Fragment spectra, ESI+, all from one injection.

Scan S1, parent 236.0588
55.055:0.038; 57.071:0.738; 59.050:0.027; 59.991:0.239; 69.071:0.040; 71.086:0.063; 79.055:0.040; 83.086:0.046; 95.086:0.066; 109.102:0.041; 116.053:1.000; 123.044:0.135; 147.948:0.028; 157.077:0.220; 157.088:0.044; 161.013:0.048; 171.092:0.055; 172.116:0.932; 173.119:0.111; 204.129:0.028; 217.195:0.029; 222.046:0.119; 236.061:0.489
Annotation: Low-mass fragments fit 157.077 C10H9N2+, 95.086 C7H11+, 71.086 C5H11+, 57.071 C4H9+. Formula: undetermined. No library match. Retention 39.2 min.

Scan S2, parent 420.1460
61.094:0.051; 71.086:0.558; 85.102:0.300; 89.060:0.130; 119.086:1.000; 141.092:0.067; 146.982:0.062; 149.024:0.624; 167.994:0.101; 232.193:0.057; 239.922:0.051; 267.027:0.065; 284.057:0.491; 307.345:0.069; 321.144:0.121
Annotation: Low-mass fragments fit 141.092 C8H13O2+, 119.086 C9H11+, 89.060 C4H9O2+, 85.102 C6H13+, 71.086 C5H11+. Formula: undetermined. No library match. Retention 39.2 min.

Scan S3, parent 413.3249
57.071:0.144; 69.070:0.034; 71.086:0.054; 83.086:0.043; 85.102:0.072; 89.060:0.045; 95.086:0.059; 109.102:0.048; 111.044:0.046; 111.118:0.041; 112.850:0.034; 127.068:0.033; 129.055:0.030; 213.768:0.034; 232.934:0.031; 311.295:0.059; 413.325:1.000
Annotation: C22H46NaO5+; most likely C22H46O5 as [M+Na]+. No structure assigned. Another ion of the same compound would help confirm this. Retention 39.2 min.

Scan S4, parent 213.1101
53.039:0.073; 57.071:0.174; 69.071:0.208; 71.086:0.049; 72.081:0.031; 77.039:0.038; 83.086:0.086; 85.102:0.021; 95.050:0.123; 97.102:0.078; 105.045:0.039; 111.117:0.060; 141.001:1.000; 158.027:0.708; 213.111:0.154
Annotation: Low-mass fragments fit 111.117 C8H15+, 97.102 C7H13+, 83.086 C6H11+, 69.071 C5H9+, 57.071 C4H9+. Formula: undetermined. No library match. Retention 39.2 min.

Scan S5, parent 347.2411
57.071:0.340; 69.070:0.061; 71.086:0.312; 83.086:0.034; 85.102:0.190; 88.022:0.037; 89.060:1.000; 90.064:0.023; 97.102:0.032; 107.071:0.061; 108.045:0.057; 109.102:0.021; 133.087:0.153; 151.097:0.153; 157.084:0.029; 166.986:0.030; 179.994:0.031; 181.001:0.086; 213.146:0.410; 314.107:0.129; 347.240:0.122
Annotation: Low-mass fragments fit 133.087 C6H13O3+, 89.060 C4H9O2+, 85.102 C6H13+, 71.086 C5H11+, 57.071 C4H9+. Formula: undetermined. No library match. Retention 39.2 min.

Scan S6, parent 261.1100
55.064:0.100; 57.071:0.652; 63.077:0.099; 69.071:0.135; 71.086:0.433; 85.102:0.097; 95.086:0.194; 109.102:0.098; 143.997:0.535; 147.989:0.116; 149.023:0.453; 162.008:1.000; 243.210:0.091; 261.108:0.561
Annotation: Best ion formula, uncertain: C13H18NaO4+. Retention 39.2 min.

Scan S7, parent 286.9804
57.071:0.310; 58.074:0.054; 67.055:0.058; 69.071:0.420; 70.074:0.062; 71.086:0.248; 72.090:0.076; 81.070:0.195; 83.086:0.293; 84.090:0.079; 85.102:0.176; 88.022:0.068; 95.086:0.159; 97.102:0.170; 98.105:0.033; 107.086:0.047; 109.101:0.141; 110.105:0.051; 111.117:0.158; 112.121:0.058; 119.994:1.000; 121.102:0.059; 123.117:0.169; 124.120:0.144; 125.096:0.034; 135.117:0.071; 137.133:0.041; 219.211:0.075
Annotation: Low-mass fragments fit 83.086 C6H11+, 81.070 C6H9+, 71.086 C5H11+, 69.071 C5H9+, 57.071 C4H9+. Formula: undetermined. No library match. Retention 39.2 min.

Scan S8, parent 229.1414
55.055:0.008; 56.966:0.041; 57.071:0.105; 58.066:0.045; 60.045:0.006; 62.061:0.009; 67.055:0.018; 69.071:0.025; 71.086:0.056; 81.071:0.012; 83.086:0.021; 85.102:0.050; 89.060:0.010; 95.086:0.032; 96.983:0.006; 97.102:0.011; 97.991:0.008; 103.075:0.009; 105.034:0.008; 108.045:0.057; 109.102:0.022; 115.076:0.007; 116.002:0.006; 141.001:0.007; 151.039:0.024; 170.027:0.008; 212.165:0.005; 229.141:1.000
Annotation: Best ion formula, uncertain: C10H22NaO4+. This spectrum alone may not be enough to confirm it. Retention 39.2 min.

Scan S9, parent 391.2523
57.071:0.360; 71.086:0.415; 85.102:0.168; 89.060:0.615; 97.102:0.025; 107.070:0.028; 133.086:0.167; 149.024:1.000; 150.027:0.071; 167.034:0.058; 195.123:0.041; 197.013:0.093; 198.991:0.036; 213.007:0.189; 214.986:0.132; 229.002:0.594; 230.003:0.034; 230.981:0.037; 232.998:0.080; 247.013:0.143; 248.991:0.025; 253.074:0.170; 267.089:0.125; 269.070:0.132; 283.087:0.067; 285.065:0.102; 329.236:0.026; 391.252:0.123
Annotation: Low-mass fragments fit 89.060 C4H9O2+, 85.102 C6H13+, 71.086 C5H11+, 57.071 C4H9+. Formula: undetermined. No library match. Retention 39.2 min.

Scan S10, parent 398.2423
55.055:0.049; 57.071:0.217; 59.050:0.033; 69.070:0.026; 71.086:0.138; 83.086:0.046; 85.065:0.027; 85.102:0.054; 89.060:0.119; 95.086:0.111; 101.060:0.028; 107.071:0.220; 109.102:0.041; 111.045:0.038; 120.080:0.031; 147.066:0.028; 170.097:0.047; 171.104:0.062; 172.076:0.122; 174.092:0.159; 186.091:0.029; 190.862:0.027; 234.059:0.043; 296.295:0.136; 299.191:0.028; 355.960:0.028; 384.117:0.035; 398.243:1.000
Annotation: Best ion formula, uncertain: C21H33N3NaO3+. Another ion of the same compound would help confirm this. Retention 39.2 min.

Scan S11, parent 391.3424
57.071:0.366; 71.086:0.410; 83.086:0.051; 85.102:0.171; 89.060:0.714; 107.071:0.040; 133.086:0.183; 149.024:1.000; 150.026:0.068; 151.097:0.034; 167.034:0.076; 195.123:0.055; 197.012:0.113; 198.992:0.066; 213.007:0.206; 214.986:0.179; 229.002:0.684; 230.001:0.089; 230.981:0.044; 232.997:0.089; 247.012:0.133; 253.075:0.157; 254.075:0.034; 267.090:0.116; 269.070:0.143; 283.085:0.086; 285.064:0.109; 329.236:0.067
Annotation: C22H47O5+; most likely C22H46O5 as [M+H]+. No structure assigned. Retention 39.2 min.

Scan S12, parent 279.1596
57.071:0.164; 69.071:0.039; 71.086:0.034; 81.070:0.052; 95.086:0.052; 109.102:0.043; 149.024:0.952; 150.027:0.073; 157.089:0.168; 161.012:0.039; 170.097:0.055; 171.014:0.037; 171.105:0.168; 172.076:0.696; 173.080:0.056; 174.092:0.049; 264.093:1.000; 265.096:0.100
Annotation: C16H23O4+; most likely C16H22O4 as [M+H]+. No structure assigned. Retention 39.2 min.

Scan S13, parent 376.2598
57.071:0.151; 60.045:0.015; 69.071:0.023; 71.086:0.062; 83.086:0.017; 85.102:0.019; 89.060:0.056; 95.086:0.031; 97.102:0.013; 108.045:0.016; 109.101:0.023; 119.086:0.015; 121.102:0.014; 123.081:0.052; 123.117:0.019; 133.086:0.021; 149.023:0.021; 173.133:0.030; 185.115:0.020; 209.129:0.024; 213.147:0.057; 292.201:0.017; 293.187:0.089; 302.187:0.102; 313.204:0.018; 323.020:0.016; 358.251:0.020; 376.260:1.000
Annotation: Precursor loses H2O to 358.251. Best ion formula, uncertain: C21H34N3O3+. Retention 39.2 min.

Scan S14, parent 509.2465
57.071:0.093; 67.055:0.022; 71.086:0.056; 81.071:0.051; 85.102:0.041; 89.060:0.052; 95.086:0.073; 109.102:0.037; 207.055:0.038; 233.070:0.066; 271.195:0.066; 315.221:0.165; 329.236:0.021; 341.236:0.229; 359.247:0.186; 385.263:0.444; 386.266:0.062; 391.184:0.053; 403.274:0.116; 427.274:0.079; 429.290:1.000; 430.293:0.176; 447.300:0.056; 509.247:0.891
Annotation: Low-mass fragments fit 95.086 C7H11+, 89.060 C4H9O2+, 81.071 C6H9+, 71.086 C5H11+, 57.071 C4H9+. Formula: undetermined. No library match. Retention 39.2 min.

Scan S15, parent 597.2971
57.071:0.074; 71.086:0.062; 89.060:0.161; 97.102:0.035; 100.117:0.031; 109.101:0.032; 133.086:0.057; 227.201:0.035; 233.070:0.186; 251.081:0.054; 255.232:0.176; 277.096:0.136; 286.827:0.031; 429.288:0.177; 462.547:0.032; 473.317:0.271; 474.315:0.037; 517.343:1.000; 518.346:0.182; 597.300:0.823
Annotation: Precursor loses SO3 to 517.343. Low-mass fragments fit 89.060 C4H9O2+, 71.086 C5H11+, 57.071 C4H9+. Formula: undetermined. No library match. Retention 39.2 min.

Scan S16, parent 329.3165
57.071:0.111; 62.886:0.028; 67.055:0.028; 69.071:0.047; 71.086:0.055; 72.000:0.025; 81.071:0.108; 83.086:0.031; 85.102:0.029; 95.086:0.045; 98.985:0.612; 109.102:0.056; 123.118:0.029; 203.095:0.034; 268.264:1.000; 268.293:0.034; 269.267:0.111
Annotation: [M+H]+ of C19H40N2O2; a weak lead is N,N-dimethyl-3-(tetradecanoylamino)propan-1-amine oxide, CCCCCCCCCCCCCC(=O)NCCC[N+](C)(C)[O-] or something close to it. Retention 39.3 min.
Ranked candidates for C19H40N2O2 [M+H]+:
  N,N-dimethyl-3-(tetradecanoylamino)propan-1-amine oxide, CCCCCCCCCCCCCC(=O)NCCC[N+](C)(C)[O-] (0.45)
  something else (0.55)

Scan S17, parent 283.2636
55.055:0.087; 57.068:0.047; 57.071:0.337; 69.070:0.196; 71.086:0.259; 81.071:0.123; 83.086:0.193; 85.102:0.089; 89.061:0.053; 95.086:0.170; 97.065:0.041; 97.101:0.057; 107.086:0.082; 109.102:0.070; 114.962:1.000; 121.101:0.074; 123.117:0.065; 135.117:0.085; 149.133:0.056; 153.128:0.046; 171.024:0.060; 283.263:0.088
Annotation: The ion is C18H35O2+. Retention 39.3 min.

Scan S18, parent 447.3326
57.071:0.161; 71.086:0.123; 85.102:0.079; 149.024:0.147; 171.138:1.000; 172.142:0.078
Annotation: [M+H]+ of C24H46O7; a weak lead is Tetraethylene glycol di(2-ethylhexanoate), CCCCC(CC)C(=O)OCCOCCOCCOCCOC(=O)C(CC)CCCC or something close to it. Retention 39.3 min.
Ranked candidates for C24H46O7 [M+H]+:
  Tetraethylene glycol di(2-ethylhexanoate), CCCCC(CC)C(=O)OCCOCCOCCOCCOC(=O)C(CC)CCCC (0.47)
  2-[2-[2-(2-octanoyloxyethoxy)ethoxy]ethoxy]ethyl octanoate, CCCCCCCC(=O)OCCOCCOCCOCCOC(=O)CCCCCCC (0.06)
  CC(C)CCCCC(=O)OCCOCCOCCOCCOC(=O)CCCCC(C)C (0.03)
  something else (0.44)

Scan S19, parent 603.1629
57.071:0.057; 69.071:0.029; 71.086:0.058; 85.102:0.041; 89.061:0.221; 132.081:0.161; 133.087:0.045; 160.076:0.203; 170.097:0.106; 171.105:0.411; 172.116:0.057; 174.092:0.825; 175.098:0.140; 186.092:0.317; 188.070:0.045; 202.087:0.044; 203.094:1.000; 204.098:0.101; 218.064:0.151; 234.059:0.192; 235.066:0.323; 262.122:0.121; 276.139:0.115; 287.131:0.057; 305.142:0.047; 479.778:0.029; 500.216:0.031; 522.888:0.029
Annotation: Low-mass fragments fit 132.081 C9H10N+, 89.061 C4H9O2+, 71.086 C5H11+, 57.071 C4H9+. Formula: undetermined. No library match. Retention 39.3 min.

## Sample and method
Source given for the study: environmental samples
Run details: method: amino acid targeted analysis; material: fracking fluid
Project: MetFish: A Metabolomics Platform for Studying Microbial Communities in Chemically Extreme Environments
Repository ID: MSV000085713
